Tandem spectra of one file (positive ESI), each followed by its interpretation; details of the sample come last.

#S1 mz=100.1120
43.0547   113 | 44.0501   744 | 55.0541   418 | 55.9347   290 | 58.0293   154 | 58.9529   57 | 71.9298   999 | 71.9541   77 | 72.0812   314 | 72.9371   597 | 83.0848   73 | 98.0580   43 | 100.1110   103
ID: Ion C6H14N+, likely [M+H]+ of C6H13N; structure open. Some main peaks are unassigned, so the spectrum may be mixed.

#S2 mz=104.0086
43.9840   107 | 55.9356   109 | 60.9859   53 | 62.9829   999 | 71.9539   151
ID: Likely inorganic or metal-containing ion. Estimated probability 0.80.

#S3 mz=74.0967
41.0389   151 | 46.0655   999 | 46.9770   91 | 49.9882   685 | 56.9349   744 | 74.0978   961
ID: Ion formula C4H12N+; adduct and structure open. This scan alone may not settle the call.

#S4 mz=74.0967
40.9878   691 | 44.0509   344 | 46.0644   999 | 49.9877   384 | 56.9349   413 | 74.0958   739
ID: Ion formula C4H12N+; adduct and structure open. This scan alone may not settle the call.

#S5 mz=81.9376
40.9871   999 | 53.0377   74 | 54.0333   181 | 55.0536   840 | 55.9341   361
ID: No confident match or formula.

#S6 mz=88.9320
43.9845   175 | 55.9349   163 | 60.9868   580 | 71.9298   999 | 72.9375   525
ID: Likely inorganic or metal-containing ion. Estimated probability 0.80.

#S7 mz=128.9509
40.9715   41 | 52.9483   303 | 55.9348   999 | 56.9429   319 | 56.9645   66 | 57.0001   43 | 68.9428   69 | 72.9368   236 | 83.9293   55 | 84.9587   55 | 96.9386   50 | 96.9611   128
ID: Likely inorganic or metal-containing ion. Estimated probability 0.80.

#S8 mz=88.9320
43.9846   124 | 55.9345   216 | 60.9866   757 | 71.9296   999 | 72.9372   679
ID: Likely inorganic or metal-containing ion. Estimated probability 0.80.

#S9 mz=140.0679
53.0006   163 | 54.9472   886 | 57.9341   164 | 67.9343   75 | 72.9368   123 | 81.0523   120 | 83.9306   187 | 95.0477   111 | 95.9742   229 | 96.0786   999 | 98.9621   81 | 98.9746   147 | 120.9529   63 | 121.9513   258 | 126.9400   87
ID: Tentative composition C5H11NNaO2+. The call may need more than this one scan. Some main peaks are unassigned, so the spectrum may be mixed.

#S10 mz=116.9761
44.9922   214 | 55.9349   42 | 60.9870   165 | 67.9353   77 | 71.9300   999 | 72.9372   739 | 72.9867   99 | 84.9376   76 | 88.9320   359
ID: Likely inorganic or metal-containing ion. Estimated probability 0.80.

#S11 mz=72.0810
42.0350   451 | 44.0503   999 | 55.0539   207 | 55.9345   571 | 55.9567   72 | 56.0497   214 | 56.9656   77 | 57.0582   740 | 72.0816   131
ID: Tentative composition C4H10N+. Estimated probability 0.64.
Peaks: 42.0350 C2H4N+ loss of C2H6; 44.0503 C2H6N+ loss of C2H4; 55.0539 C4H7+ loss of NH3; 56.0497 C3H6N+ loss of CH4; 72.0816 C4H10N+ (precursor)

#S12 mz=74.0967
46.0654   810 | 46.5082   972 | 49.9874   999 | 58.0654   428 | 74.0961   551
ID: Ion formula C4H12N+; adduct and structure open.

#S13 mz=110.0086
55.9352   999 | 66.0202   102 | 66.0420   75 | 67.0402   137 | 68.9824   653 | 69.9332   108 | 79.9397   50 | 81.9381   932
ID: Likely inorganic or metal-containing ion. Estimated probability 0.80.

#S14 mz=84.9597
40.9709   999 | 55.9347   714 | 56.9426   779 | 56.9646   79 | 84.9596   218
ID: Likely inorganic or metal-containing ion. Estimated probability 0.80.

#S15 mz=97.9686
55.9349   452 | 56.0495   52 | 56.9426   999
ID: Likely inorganic or metal-containing ion. Estimated probability 0.80.

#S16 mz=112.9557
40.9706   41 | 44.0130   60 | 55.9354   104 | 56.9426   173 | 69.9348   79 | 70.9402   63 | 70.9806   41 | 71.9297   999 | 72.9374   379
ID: Likely inorganic or metal-containing ion. Estimated probability 0.80.

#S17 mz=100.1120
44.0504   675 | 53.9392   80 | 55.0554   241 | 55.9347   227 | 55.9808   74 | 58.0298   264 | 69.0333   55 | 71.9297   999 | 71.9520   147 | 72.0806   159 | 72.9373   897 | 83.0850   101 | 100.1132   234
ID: Ion C6H14N+, likely [M+H]+ of C6H13N; structure open. Some main peaks are unassigned, so the spectrum may be mixed.

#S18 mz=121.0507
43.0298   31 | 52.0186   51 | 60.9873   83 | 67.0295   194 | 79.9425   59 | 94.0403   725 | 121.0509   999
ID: Likely Purine, c1ncc2nc[nH]c2n1 (C5H4N4, [M+H]+). Estimated probability 0.80.
Candidates for C5H4N4 [M+H]+, with the chance of each: Purine, c1ncc2nc[nH]c2n1: 0.80; 4-aminopyrimidine-5-carbonitrile, N#Cc1cncnc1N: 0.04; 1H-pyrrolo[2,3-d]imidazol-5-imine, N=C1C=c2[nH]cnc2=N1: 0.03; other: 0.13
Peaks: 52.0186 C3H2N+ loss of C2H3N3; 67.0295 C3H3N2+ loss of C2H2N2; 94.0403 C4H4N3+ loss of HCN; 121.0509 C5H5N4+ (precursor)

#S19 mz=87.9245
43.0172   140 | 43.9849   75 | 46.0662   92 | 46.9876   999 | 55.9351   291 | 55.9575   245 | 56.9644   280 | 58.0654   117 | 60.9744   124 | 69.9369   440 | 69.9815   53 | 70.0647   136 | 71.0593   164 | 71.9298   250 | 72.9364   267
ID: Likely inorganic or metal-containing ion. Estimated probability 0.80.

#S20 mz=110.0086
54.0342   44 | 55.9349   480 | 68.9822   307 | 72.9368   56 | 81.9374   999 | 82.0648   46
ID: Likely inorganic or metal-containing ion. Estimated probability 0.80.

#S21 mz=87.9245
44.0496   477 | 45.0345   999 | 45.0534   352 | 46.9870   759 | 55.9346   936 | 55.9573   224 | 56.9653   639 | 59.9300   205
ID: Likely inorganic or metal-containing ion. Estimated probability 0.80.

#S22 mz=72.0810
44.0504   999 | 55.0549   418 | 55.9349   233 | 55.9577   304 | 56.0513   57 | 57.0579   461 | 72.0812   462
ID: Tentative composition C4H10N+. Estimated probability 0.64.
Peaks: 44.0504 C2H6N+ loss of C2H4; 55.0549 C4H7+ loss of NH3; 72.0812 C4H10N+ (precursor)

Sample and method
Organism or sample type: Homo sapiens
Acquired on: 6545 Q-TOF LC/MS
Dataset: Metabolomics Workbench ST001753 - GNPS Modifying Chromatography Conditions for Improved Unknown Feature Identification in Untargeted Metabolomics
